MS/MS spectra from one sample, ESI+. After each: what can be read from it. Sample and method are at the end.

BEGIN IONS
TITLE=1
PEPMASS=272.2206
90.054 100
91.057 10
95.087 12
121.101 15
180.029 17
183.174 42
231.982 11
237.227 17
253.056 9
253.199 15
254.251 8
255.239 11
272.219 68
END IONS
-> No formula scored well. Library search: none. Retention time: 347 s.

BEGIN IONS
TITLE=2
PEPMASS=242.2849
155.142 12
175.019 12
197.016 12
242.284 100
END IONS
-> Best ion formula, uncertain: C16H36N+. Retention time: 352 s.

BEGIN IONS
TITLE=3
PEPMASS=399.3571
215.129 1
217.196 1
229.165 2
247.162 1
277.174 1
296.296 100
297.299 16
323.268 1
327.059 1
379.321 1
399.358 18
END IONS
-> [M+H]+ of C23H46N2O3; probably pendecamaine, CCCCCCCCCCCCCCCC(=O)NCCC[N+](C)(C)CC(=O)[O-] or a near isomer. Likely class: Carboxylic acids and derivatives. (p = 0.80). Retention time: 352 s.
Chance of each structure for C23H46N2O3 [M+H]+: pendecamaine, CCCCCCCCCCCCCCCC(=O)NCCC[N+](C)(C)CC(=O)[O-] 0.80; other 0.20
Assigned peaks: 399.358: C23H47N2O3+ precursor; 296.296: C19H38NO+

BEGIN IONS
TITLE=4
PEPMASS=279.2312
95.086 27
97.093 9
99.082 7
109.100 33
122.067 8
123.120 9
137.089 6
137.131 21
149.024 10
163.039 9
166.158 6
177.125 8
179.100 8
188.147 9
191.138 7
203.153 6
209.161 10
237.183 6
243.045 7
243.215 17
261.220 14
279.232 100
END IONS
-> Composition C18H31O2+; not identified further. Retention time: 357 s.

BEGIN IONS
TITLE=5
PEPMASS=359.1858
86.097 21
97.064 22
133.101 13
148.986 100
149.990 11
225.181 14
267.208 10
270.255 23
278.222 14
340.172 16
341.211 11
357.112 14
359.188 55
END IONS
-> By mass alone: 133.101 C10H13+, 86.097 C5H12N+. No formula scored well. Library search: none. Retention time: 360 s.

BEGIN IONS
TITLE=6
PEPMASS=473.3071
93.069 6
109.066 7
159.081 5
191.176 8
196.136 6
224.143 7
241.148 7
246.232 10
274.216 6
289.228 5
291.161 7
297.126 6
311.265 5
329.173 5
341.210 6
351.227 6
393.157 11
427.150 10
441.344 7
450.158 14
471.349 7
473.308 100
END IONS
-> By mass alone: 109.066 C7H9O+, 93.069 C7H9+. No formula scored well. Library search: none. Retention time: 360 s.

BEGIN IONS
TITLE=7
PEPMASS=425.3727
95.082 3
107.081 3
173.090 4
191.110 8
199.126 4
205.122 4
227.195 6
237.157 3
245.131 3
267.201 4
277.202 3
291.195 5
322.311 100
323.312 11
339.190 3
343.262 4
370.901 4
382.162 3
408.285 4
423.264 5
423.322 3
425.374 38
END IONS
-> Ion C25H49N2O3+, likely [M+H]+ of C25H48N2O3; structure open. (p = 0.83). Retention time: 361 s.
Chance of each structure: CCCCCCCCC=CCCCCCCCC(=O)NCCC[N+](C)(C)CC(=O)[O-] as [M+H]+ 0.38; CCCCCCCCC=CCCCCCCCC(=O)NCCC[N+](C)(C)CC(=O)O as [M]+ 0.08; other 0.54
Assigned peaks: 425.374: C25H49N2O3+ precursor; 322.311: C21H40NO+

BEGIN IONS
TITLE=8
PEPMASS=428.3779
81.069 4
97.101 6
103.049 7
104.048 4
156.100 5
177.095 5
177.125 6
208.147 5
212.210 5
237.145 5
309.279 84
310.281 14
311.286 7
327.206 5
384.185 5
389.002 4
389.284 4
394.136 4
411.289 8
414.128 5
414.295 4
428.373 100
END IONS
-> By mass alone: 103.049 C3H7N2O2+, 97.101 C7H13+. No formula scored well. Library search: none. Retention time: 372 s.

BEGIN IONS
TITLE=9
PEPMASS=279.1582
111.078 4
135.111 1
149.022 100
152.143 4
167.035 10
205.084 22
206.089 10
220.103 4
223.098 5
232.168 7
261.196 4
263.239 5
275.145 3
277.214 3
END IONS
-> Ion C16H23O4+, likely [M+H]+ of C16H22O4; structure open. Likely class: Benzene and substituted derivatives. A better scan would help confirm this. (p = 0.82). Retention time: 374 s.
Chance of each structure for C16H22O4 [M+H]+: Dibutyl phthalate, CCCCOC(=O)c1ccccc1C(=O)OCCCC 0.30; Diisobutyl phthalate, CC(C)COC(=O)c1ccccc1C(=O)OCC(C)C 0.03; other 0.67
Assigned peaks: 223.098: C12H15O4+ (loss of C4H8); 167.035: C8H7O4+; 149.022: C8H5O3+

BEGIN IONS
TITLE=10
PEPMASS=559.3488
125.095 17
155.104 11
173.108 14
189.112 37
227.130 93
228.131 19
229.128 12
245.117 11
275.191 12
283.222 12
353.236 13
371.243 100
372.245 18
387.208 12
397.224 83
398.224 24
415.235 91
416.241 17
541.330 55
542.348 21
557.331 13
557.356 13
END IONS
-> Best ion formula, uncertain: C29H51O10+. Retention time: 380 s.
Assigned peaks: 542.348: C29H50O9+•; 415.235: C21H35O8+; 397.224: C21H33O7+; 371.243: C20H35O6+; 245.117: C15H17O3+; 189.112: C9H17O4+; 125.095: C8H13O+

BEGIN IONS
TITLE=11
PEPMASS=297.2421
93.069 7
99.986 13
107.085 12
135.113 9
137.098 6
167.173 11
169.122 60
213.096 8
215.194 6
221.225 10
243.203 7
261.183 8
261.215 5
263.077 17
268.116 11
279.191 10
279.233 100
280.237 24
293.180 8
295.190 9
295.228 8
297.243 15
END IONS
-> Ion C18H33O3+, likely [M+H]+ of C18H32O3; structure open. (p = 0.90). Retention time: 380 s.
Assigned peaks: 297.243: C18H33O3+ precursor; 279.233: C18H31O2+ (loss of H2O); 221.225: C16H29+ (loss of C2H4O3); 169.122: C10H17O2+; 107.085: C8H11+; 93.069: C7H9+

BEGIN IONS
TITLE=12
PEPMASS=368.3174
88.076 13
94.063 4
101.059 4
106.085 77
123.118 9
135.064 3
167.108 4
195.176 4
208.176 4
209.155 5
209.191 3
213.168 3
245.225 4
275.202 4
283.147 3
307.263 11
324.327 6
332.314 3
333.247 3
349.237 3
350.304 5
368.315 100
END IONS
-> Best ion formula, uncertain: C22H42NO3+. Retention time: 382 s.

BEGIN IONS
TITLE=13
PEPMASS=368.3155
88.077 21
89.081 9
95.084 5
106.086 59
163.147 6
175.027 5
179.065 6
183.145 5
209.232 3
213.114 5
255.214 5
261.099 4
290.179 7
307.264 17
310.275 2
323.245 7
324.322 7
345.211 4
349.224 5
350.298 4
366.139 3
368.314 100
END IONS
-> Likely the lipid FA 18:2 amide of diethanolamine (C22H41NO3, [M+H]+). (p = 0.75). Retention time: 383 s.
Assigned peaks: 368.314: C22H42NO3+ precursor; 310.275: C19H36NO2+ (loss of C3H6O); 307.264: C20H35O2+ (loss of C2H7NO); 163.147: C12H19+; 106.086: C4H12NO2+; 88.077: C4H10NO+

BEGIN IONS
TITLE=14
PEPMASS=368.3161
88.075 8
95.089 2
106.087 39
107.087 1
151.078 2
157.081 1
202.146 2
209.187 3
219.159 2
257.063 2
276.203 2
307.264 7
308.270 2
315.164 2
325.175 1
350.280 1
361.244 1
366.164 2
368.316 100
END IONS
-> Likely the lipid FA 18:2 amide of diethanolamine (C22H41NO3, [M+H]+). A better scan would help confirm this. (p = 0.70). Retention time: 384 s.
Assigned peaks: 368.316: C22H42NO3+ precursor; 307.264: C20H35O2+ (loss of C2H7NO); 106.087: C4H12NO2+; 88.075: C4H10NO+

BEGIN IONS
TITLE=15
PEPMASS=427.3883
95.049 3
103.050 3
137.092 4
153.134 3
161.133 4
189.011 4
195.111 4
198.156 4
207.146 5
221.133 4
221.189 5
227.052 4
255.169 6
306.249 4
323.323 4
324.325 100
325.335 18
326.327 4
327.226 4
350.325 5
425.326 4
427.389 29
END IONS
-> [M+H]+ of C25H50N2O3; a weak lead is carboxymethyl-dimethyl-[3-(octadecanoylamino)propyl]azanium, CCCCCCCCCCCCCCCCCC(=O)NCCC[N+](C)(C)CC(=O)[O-] or something close to it. A better scan would help confirm this. (p = 0.55). Retention time: 384 s.
Chance of each structure for C25H50N2O3 [M+H]+: carboxymethyl-dimethyl-[3-(octadecanoylamino)propyl]azanium, CCCCCCCCCCCCCCCCCC(=O)NCCC[N+](C)(C)CC(=O)[O-] 0.55; CC(C)CCCCCCCCCCCCCCC(=O)NCCC[N+](C)(C)CC(=O)[O-] 0.04; other 0.41
Assigned peaks: 427.389: C25H51N2O3+ precursor; 324.325: C21H42NO+; 221.189: C15H25O+

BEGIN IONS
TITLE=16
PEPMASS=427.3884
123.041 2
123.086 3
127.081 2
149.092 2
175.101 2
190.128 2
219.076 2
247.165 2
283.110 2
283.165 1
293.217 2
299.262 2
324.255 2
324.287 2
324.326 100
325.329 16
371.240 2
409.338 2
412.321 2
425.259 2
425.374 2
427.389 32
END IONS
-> [M+H]+ of C25H50N2O3; a weak lead is carboxymethyl-dimethyl-[3-(octadecanoylamino)propyl]azanium, CCCCCCCCCCCCCCCCCC(=O)NCCC[N+](C)(C)CC(=O)[O-] or something close to it. A better scan would help confirm this. (p = 0.55). Retention time: 386 s.
Chance of each structure for C25H50N2O3 [M+H]+: carboxymethyl-dimethyl-[3-(octadecanoylamino)propyl]azanium, CCCCCCCCCCCCCCCCCC(=O)NCCC[N+](C)(C)CC(=O)[O-] 0.55; CC(C)CCCCCCCCCCCCCCC(=O)NCCC[N+](C)(C)CC(=O)[O-] 0.04; other 0.41
Assigned peaks: 427.389: C25H51N2O3+ precursor; 324.326: C21H42NO+

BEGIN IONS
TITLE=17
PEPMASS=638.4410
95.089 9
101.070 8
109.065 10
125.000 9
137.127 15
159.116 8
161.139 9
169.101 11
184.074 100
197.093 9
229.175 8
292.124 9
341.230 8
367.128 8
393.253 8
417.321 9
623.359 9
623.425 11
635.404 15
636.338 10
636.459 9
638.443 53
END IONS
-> A weak lead: PS O-26:0, C32H64NO9P, [M+H]+. (p = 0.50). Retention time: 386 s.
Assigned peaks: 638.443: C32H65NO9P+ precursor; 417.321: C23H45O6+; 341.230: C19H33O5+; 197.093: C7H18O4P+; 169.101: C13H13+; 159.116: C12H15+; 125.000: C2H6O4P+; 109.065: C7H9O+

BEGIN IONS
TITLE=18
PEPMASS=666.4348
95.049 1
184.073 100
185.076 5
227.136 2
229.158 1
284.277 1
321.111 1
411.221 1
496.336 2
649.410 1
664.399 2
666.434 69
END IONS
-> Likely the lipid PC 25:1;O2 (C33H64NO10P, [M+H]+). (p = 0.82). Retention time: 388 s.
Assigned peaks: 666.434: C33H65NO10P+ precursor; 184.073: C5H15NO4P+

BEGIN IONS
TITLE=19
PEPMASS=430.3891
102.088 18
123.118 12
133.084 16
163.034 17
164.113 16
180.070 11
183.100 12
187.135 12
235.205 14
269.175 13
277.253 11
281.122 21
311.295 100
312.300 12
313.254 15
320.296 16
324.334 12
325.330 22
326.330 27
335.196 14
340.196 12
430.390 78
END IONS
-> Best ion formula, uncertain: C25H52NO4+. Retention time: 390 s.

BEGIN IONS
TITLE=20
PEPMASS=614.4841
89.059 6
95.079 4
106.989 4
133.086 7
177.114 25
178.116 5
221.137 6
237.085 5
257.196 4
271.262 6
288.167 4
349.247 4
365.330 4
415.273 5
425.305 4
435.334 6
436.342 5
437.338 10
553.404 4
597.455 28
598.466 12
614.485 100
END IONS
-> Best ion formula, uncertain: C31H68NO10+. A better scan would help confirm this. Retention time: 412 s.

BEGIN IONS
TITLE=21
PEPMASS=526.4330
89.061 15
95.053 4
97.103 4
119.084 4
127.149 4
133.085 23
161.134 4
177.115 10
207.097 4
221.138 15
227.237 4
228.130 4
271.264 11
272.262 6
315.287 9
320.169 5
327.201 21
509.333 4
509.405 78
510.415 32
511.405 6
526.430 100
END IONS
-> Ion C27H60NO8+, likely [M+NH4]+ of C27H56O8; structure open. (p = 0.87). Retention time: 414 s.
Chance of each structure for C27H56O8 [M+NH4]+: CCCCCCCCCCCCCOCCOCCOCCOCCOCCOCCOCCO 0.22; CC(C)CCCCCCCCCCOCCOCCOCCOCCOCCOCCOCCO 0.16; other 0.62
Assigned peaks: 526.430: C27H60NO8+ precursor; 509.405: C27H57O8+ (loss of NH3); 327.201: C14H31O8+; 271.264: C17H35O2+; 227.237: C15H31O+; 127.149: C9H19+; 119.084: C9H11+

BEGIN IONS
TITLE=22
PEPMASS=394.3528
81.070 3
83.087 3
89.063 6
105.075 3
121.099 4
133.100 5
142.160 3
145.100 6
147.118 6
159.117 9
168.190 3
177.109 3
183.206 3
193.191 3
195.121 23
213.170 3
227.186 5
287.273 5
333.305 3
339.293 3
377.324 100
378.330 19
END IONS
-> Ion C21H48NO5+, likely [M+NH4]+ of C21H44O5; structure open. Likely class: Organooxygen compounds. A better scan would help confirm this. (p = 0.92). Retention time: 419 s.
Chance of each structure for C21H44O5 [M+NH4]+: 2-[2-[2-(2-tridecoxyethoxy)ethoxy]ethoxy]ethanol, CCCCCCCCCCCCCOCCOCCOCCOCCO 0.21; 2-[2-[2-[2-(11-methyldodecoxy)ethoxy]ethoxy]ethoxy]ethanol, CC(C)CCCCCCCCCCOCCOCCOCCOCCO 0.09; CCCCCCCCCC(C)CCOCCOCCOCCOCCO (in silico) 0.03; other 0.67
Assigned peaks: 377.324: C21H45O5+ (loss of NH3); 195.121: C8H19O5+; 159.117: C12H15+; 147.118: C11H15+; 145.100: C11H13+; 133.100: C10H13+

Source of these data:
Source: Homo sapiens
Instrument: maXis
Preparation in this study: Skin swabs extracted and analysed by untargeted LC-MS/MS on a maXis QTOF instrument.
Clinical group: psoriasis
Material: skin swab
Dataset: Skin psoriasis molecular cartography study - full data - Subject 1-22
